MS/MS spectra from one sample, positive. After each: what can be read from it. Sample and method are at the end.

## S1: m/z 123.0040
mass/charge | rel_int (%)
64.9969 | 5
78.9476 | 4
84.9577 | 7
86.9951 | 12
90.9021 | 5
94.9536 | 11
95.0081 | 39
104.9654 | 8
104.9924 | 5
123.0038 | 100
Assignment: Reads as inorganic or metal-containing ion. This scan alone may not settle the call. Estimated probability 0.78. tR 1367 s.

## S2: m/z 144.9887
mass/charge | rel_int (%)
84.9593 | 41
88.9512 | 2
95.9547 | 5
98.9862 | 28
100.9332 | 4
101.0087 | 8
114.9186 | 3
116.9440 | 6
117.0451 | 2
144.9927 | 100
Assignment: Reads as inorganic or metal-containing ion. Estimated probability 0.80. tR 1367 s.

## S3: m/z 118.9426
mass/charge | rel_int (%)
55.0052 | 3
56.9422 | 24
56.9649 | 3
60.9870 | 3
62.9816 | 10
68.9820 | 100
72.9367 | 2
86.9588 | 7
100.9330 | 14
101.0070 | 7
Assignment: Reads as inorganic or metal-containing ion. Estimated probability 0.80. tR 1374 s.

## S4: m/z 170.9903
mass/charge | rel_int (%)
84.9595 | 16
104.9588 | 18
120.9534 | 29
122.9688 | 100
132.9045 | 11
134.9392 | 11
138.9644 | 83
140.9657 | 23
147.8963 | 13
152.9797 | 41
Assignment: Reads as inorganic or metal-containing ion. Estimated probability 0.80. tR 1377 s.

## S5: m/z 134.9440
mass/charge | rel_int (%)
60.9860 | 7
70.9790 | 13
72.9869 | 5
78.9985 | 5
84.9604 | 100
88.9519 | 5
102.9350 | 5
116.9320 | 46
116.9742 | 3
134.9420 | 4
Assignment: Reads as inorganic or metal-containing ion. Estimated probability 0.80. tR 1377 s.

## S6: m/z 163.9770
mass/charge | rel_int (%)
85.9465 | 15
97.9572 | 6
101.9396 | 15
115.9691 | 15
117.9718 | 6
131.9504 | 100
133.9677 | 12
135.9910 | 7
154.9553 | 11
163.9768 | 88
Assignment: Reads as inorganic or metal-containing ion. Estimated probability 0.80. tR 1377 s.

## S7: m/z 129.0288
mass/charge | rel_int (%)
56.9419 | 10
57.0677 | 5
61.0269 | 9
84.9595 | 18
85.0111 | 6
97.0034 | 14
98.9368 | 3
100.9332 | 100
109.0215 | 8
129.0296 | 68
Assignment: Reads as inorganic or metal-containing ion. Estimated probability 0.80. tR 1381 s.

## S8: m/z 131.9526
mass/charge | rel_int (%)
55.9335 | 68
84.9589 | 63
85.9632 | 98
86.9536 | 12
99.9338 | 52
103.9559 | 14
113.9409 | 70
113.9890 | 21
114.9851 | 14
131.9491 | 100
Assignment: Reads as inorganic or metal-containing ion. Estimated probability 0.80. tR 1385 s.

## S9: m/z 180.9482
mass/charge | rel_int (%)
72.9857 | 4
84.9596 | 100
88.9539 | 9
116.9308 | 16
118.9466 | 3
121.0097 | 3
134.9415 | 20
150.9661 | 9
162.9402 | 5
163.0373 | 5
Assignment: Reads as inorganic or metal-containing ion. Estimated probability 0.80. tR 1387 s.

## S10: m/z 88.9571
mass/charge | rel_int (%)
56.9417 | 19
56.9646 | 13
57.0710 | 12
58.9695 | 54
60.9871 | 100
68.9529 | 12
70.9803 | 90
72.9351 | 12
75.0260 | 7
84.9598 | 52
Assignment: Reads as inorganic or metal-containing ion. Estimated probability 0.80. tR 1388 s.

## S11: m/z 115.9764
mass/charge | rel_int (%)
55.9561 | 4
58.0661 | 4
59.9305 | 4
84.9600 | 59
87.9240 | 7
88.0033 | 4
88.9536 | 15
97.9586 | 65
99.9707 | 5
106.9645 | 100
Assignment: Reads as inorganic or metal-containing ion. Estimated probability 0.80. tR 1389 s.

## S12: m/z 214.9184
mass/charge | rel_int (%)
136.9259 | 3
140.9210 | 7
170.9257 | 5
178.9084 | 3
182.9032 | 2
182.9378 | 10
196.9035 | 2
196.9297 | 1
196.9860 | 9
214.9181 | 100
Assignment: Reads as inorganic or metal-containing ion. Estimated probability 0.80. tR 1389 s.

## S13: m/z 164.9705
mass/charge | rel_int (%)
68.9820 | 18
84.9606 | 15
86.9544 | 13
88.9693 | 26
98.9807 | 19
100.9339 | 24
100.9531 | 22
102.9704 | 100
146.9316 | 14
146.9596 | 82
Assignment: Reads as inorganic or metal-containing ion. Estimated probability 0.80. tR 1392 s.

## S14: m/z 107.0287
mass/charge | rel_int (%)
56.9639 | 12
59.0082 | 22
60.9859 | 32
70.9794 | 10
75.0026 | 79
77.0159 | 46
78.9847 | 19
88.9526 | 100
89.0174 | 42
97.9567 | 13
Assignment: Neutral losses: H2O to 89.0174, CH4O to 75.0026, C2H6O to 60.9859. tR 1392 s.

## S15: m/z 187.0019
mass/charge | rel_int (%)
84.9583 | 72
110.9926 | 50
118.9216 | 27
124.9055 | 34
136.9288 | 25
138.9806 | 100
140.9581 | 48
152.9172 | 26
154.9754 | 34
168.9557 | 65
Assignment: Reads as inorganic or metal-containing ion. Estimated probability 0.65. tR 1397 s.

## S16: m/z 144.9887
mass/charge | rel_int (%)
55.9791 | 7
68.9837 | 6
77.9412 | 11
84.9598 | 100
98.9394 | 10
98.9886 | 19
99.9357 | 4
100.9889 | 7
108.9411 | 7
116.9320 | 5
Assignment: Reads as inorganic or metal-containing ion. Estimated probability 0.80. tR 1399 s.

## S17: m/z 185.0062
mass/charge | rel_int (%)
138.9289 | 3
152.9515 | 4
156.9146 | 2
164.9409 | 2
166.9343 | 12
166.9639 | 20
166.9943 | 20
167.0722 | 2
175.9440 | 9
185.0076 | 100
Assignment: Reads as inorganic or metal-containing ion. Estimated probability 0.80. tR 1402 s.

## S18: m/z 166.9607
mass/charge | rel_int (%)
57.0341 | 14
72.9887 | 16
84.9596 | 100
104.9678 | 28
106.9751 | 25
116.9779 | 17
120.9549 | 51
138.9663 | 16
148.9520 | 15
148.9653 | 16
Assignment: Reads as inorganic or metal-containing ion. Estimated probability 0.65. tR 1403 s.

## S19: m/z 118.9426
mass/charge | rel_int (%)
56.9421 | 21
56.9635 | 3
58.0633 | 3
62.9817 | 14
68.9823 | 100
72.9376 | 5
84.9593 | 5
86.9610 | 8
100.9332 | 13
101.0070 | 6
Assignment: Reads as inorganic or metal-containing ion. Estimated probability 0.80. tR 1404 s.

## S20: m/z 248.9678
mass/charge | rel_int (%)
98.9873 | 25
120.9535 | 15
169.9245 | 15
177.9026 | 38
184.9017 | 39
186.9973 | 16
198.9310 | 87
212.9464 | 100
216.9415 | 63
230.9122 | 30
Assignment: Reads as inorganic or metal-containing ion. Estimated probability 0.65. tR 1404 s.

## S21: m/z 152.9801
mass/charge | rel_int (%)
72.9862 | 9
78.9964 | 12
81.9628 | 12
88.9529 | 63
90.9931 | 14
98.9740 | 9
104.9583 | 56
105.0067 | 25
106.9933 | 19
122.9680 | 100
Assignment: Reads as inorganic or metal-containing ion. Estimated probability 0.80. tR 1405 s.

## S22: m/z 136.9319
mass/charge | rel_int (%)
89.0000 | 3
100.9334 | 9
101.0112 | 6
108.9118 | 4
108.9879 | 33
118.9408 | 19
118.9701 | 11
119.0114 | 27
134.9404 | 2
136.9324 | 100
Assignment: Reads as inorganic or metal-containing ion. Estimated probability 0.80. tR 1407 s.

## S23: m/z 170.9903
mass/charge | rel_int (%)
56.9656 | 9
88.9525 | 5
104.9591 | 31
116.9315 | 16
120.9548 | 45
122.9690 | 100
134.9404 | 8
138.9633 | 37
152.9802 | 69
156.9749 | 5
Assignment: Reads as inorganic or metal-containing ion. Estimated probability 0.80. tR 1408 s.

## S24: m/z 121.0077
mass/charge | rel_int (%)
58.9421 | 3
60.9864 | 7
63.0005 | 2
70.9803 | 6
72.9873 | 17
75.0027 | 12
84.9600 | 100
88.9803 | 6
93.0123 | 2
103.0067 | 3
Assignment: Reads as inorganic or metal-containing ion. Estimated probability 0.80. tR 1408 s.

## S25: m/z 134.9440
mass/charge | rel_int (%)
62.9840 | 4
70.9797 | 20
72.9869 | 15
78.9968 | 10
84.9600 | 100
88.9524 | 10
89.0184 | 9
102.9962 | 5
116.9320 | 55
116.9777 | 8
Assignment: Reads as inorganic or metal-containing ion. Estimated probability 0.80. tR 1408 s.

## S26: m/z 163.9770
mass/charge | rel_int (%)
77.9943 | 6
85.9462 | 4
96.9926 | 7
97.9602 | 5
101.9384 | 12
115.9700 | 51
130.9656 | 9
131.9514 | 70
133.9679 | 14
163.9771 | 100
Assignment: Reads as inorganic or metal-containing ion. Estimated probability 0.80. tR 1409 s.

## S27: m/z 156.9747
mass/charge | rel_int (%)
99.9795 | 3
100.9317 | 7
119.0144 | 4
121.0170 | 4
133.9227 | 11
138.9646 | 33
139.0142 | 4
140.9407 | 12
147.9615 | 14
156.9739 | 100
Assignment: Reads as inorganic or metal-containing ion. Estimated probability 0.65. tR 1411 s.

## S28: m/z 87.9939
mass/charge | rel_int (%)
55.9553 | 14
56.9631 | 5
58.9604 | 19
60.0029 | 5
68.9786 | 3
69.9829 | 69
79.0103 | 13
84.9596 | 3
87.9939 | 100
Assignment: Reads as inorganic or metal-containing ion. Estimated probability 0.80. tR 1417 s.

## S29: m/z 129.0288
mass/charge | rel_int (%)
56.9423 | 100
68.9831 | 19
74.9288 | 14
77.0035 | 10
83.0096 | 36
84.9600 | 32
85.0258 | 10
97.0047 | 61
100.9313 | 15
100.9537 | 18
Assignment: Reads as inorganic or metal-containing ion. This scan alone may not settle the call. Estimated probability 0.78. tR 1418 s.

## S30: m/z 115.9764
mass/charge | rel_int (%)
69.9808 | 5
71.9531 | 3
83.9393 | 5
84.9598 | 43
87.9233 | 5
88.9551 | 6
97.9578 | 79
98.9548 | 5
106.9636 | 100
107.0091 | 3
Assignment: Reads as inorganic or metal-containing ion. Estimated probability 0.80. tR 1419 s.

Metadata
Organism or sample type: Mus musculus
MS platform: 6545 Q-TOF LC/MS
Preparation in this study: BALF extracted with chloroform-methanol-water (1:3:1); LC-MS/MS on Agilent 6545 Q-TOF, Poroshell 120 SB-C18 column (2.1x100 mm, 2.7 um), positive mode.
Sample metadata: latitude and longitude as deposited: 40.00 N, 83.02 W; treatment: untreated; material: bronchoalveolar lavage fluid; extract: chloroform-methanol-water (1:3:1); health: healthy
Study: Metadata upload MSV000089900 -GNPS - Untargeted metabolomics of mice BALF (treatment of ARDS with engineered EVs) (POSITIVE mode)
